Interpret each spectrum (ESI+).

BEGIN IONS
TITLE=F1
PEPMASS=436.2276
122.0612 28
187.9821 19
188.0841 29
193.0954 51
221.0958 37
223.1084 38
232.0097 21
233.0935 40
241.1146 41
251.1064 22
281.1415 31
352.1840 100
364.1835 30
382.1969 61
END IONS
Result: Neutral losses: 3 H2O to 382.1969. Fragments with one fitting formula: 122.0612 C7H8NO+. No formula scored well. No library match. Retention 3.0 min.

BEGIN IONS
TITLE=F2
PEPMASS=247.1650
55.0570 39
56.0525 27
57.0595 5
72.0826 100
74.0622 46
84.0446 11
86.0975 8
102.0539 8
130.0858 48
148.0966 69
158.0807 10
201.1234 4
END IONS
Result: Fragments with one fitting formula: 148.0966 C6H14NO3+, 102.0539 C4H8NO2+, 86.0975 C5H12N+, 84.0446 C4H6NO+. No formula scored well. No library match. Retention 3.0 min.

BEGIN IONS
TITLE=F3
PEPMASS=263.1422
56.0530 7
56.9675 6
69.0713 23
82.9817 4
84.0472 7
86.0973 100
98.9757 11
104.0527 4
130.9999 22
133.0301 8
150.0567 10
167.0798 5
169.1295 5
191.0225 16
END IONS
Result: Fragments with one fitting formula: 86.0973 C5H12N+. Commonly read as 86.0973 (leucine or isoleucine immonium), though other structures fit. No formula scored well. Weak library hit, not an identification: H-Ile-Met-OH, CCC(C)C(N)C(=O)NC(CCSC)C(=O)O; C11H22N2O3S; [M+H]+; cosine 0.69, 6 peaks. Retention 3.0 min.

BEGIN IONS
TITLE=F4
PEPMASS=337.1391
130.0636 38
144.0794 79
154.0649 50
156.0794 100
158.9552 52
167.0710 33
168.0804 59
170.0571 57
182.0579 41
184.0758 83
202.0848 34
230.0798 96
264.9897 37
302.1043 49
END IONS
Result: No formula scored well. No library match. Retention 3.0 min.

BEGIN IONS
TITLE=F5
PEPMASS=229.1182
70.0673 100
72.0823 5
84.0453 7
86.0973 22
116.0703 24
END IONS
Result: Ion C10H17N2O4+, likely [M+H]+ of C10H16N2O4; structure open. Much of the strong signal is not assigned to this ion. Retention 2.9 min.

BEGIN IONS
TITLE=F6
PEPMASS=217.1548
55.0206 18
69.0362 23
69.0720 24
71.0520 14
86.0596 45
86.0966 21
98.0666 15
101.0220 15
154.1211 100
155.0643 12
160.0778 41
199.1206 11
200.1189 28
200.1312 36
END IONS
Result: Ion C10H21N2O3+, likely [M+H]+ of C10H20N2O3; structure open. Retention 3.0 min.

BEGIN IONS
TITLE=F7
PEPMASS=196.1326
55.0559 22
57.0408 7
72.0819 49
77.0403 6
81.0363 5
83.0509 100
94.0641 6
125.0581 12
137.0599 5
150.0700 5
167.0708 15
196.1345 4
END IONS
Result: The ion is C11H18NO2+. This scan alone may not settle the call. Much of the strong signal is not assigned to this ion. Retention 3.1 min.

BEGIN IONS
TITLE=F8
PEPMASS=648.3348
70.0672 5
101.0707 6 C4H9N2O+
130.0517 5
136.0774 16
147.0775 12 C5H11N2O3+
208.1107 4 C15H14N+
227.1056 4
244.1288 91
249.1604 14 C14H21N2O2+
277.1491 6
354.1754 11
372.1773 7
405.2185 12 C25H29N2O3+
648.3345 100 C30H46N7O9+ (precursor)
END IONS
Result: Tentative composition C30H46N7O9+. (p = 0.59). Retention 3.1 min.

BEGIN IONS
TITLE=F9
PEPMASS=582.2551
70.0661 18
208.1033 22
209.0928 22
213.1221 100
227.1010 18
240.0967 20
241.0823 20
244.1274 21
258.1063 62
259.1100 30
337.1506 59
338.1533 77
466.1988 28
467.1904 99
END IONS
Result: Tentative composition C25H37N6O10+. What was isolated is the M+1 isotope of that ion. (p = 0.65). Retention 2.9 min.

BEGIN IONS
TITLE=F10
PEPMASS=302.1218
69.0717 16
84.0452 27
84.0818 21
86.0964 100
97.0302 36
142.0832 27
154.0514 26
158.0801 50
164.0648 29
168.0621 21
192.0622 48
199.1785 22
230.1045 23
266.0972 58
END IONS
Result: Fragments with one fitting formula: 86.0964 C5H12N+, 84.0818 C5H10N+, 84.0452 C4H6NO+. Commonly read as 86.0964 (leucine or isoleucine immonium), 84.0818 (lysine or pipecolate immonium), 84.0452 (glutamate or glutamine fragment), though other structures fit. No formula scored well. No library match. Retention 2.9 min.

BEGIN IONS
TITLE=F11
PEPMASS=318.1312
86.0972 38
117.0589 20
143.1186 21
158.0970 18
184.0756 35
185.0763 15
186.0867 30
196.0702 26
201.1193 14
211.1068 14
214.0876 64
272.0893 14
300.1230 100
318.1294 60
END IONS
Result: Neutral losses: C2H6O to 272.0893. Fragments with one fitting formula: 158.0970 C11H12N+, 143.1186 C7H15N2O+, 86.0972 C5H12N+. Candidate ion formulas, none certain: C15H21NNaO5+ 0.49. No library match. Retention 2.9 min.

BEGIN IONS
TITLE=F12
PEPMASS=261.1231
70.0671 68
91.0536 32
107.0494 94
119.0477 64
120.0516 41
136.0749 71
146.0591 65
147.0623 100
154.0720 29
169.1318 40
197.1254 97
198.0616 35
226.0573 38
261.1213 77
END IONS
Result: The ion is C14H17N2O3+. Much of the strong signal is not assigned to this ion. Retention 3.1 min.

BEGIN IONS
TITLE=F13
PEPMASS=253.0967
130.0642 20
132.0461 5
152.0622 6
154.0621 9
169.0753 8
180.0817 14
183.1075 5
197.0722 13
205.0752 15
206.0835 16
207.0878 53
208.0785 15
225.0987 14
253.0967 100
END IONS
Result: Ion C15H13N2O2+, likely [M+H]+ of C15H12N2O2; structure open. Retention 3.0 min.

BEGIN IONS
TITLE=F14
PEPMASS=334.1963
56.0520 10
74.0621 33
84.0461 8
86.0976 15 C5H12N+
112.0751 20 C6H10NO+
130.0865 100 C6H12NO2+
132.1014 15 C6H14NO2+
157.0970 27 C7H13N2O2+
175.1076 56 C7H15N2O3+
185.0930 12 C8H13N2O3+
187.1445 9 C9H19N2O2+
203.1020 35 C8H15N2O4+
233.1464 34
272.1613 35 C12H22N3O4+ (loss of C2H6O2)
END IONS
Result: Tentatively Thr-Thr-Leu, CC(C)CC(NC(=O)C(NC(=O)C(N)C(C)O)C(C)O)C(=O)O or a related isomer (C14H27N3O6, [M+H]+). (p = 0.51). Retention 3.1 min.
Structure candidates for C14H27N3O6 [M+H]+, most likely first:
Thr-Thr-Leu, CC(C)CC(NC(=O)C(NC(=O)C(N)C(C)O)C(C)O)C(=O)O 15%
Thr-Thr-Ile, CCC(C)C(NC(=O)C(NC(=O)C(N)C(C)O)C(C)O)C(=O)O 11%
not listed 74%

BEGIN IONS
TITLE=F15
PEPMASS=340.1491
60.0470 28
72.0824 16
84.0437 13 C4H6NO+
102.0559 28 C4H8NO2+
103.0528 16
120.0816 100 C8H10N+
129.0680 22
147.0775 38 C5H11N2O3+
166.0831 50 C4H12N3O4+
175.0723 24 C6H11N2O4+
183.1144 17
207.1109 18
253.1144 27
304.1584 16
END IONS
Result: Tentatively Ser-Ser-Phe, NC(CO)C(=O)NC(CO)C(=O)NC(Cc1ccccc1)C(=O)O or a related isomer (C15H21N3O6, [M+H]+). Class: Polypeptides. (p = 0.57). Retention 2.9 min.
Structure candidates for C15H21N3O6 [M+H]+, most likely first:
Ser-Ser-Phe, NC(CO)C(=O)NC(CO)C(=O)NC(Cc1ccccc1)C(=O)O 57%
not listed 43%

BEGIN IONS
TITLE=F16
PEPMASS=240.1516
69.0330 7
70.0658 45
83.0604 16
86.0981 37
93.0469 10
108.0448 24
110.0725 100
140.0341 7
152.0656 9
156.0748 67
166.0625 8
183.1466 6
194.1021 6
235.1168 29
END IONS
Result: Fragments with one fitting formula: 83.0604 C4H7N2+, 70.0658 C4H8N+. Commonly read as 70.0658 (proline immonium), though other structures fit. No formula scored well. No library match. Retention 3.1 min.

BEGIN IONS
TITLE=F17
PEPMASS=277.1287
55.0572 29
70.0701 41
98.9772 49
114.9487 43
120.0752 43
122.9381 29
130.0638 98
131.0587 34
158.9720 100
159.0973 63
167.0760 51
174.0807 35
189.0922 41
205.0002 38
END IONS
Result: No formula scored well. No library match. Retention 3.0 min.

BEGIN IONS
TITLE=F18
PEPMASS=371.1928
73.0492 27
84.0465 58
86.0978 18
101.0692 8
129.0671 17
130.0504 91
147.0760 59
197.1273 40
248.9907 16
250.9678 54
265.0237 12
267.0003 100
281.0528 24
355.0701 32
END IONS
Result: Fragments with one fitting formula: 147.0760 C5H11N2O3+, 130.0504 C5H8NO3+. No formula scored well. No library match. Retention 3.0 min.

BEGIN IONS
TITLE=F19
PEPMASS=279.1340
65.0394 5 C5H5+
93.0346 4 C6H5O+
121.0292 10 C7H5O2+
147.0953 5
149.0233 100 C8H5O3+
175.0853 6 C10H11N2O+
193.0965 12 C10H13N2O2+ (loss of C4H6O2)
201.0472 10
279.1318 17 C14H19N2O4+ (precursor)
END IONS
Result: Tentative composition C14H19N2O4+. (p = 0.61). Retention 3.2 min.

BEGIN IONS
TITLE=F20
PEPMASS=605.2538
70.0673 19
129.0672 7
136.0751 27 C8H10NO+
203.1020 100 C8H15N2O4+
236.1072 5 C16H14NO+
240.0907 6
240.1023 11 C15H14NO2+
366.1663 9 C17H24N3O6+
375.1736 14
377.1768 6
403.1692 10 C17H27N2O9+
587.2371 7
587.2804 8
605.2535 40 C27H37N6O10+ (precursor)
END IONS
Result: Tentative composition C27H37N6O10+. (p = 0.64). Retention 2.9 min.

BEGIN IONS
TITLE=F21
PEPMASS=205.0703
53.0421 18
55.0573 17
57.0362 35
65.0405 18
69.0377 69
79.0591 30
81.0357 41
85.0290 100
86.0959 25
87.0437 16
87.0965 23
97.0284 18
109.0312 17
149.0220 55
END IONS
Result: Fragments with one fitting formula: 87.0437 C4H7O2+, 85.0290 C4H5O2+. No formula scored well. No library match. Retention 3.1 min.

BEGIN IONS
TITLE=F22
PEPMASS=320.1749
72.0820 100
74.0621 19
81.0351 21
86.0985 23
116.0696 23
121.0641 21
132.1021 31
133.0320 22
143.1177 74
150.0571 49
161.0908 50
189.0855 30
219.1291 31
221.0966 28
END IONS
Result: Fragments with one fitting formula: 116.0696 C5H10NO2+, 72.0820 C4H10N+. No formula scored well. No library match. Retention 2.9 min.

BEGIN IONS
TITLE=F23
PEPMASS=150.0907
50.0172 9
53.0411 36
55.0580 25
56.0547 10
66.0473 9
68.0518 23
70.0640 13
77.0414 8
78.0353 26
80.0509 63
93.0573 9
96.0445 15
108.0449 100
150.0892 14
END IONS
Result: The ion is C9H12NO+. This ion alone may not settle the call. Retention 2.9 min.

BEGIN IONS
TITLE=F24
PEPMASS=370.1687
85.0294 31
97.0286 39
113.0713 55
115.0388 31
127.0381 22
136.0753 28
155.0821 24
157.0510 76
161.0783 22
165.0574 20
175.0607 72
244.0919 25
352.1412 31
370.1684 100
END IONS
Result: Fragments with one fitting formula: 115.0388 C5H7O3+, 113.0713 C5H9N2O+, 85.0294 C4H5O2+. No formula scored well. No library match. Retention 3.2 min.

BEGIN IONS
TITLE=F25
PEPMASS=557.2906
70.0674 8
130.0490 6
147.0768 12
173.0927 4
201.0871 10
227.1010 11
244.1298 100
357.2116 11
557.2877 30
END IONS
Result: Candidate ion formulas, none certain: C23H45N2O13+ 0.34. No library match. Retention 3.1 min.

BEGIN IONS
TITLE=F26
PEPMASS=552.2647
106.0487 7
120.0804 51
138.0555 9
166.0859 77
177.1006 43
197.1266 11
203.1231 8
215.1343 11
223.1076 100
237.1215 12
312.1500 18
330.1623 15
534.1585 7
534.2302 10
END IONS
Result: Fragments with one fitting formula: 120.0804 C8H10N+, 106.0487 C3H8NO3+. Commonly read as 120.0804 (phenylalanine immonium), though other structures fit. No formula scored well. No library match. Retention 3.0 min.

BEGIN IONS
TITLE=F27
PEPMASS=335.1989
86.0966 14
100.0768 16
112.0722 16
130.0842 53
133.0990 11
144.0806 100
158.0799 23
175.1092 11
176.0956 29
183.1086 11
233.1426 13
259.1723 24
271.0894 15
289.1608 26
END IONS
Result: Fragments with one fitting formula: 144.0806 C10H10N+, 100.0768 C5H10NO+, 86.0966 C5H12N+. No formula scored well. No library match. Retention 2.9 min.

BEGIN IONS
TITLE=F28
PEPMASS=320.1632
55.0570 16
56.0514 11
72.0828 100
81.0345 23 C5H5O+
104.0530 15 C4H10NS+
121.0654 37 C8H9O+
127.0880 11
133.0301 22
143.1182 62 C7H15N2O+
150.0576 68 C5H12NO2S+
152.0703 20 C8H10NO2+
171.1144 20
200.0740 21 C9H14NO2S+
221.0933 37
END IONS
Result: The ion is C13H26N3O4S+. (p = 0.98). Retention 2.9 min.

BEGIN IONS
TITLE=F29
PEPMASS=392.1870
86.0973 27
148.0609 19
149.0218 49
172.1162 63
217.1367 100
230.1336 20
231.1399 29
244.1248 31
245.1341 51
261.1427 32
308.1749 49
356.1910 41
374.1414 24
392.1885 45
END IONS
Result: Neutral losses: C6H10O5 to 230.1336. Fragments with one fitting formula: 86.0973 C5H12N+. Commonly read as 86.0973 (leucine or isoleucine immonium), though other structures fit. No formula scored well. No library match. Retention 3.2 min.

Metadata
Source given for the study: vinegar
Acquired on: Agilent 5977B,  TripleTOF5600
Material: commercial vinegar
Data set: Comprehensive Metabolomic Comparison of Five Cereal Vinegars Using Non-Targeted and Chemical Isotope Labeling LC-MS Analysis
Tags: GC-MS, LC-MS
MassIVE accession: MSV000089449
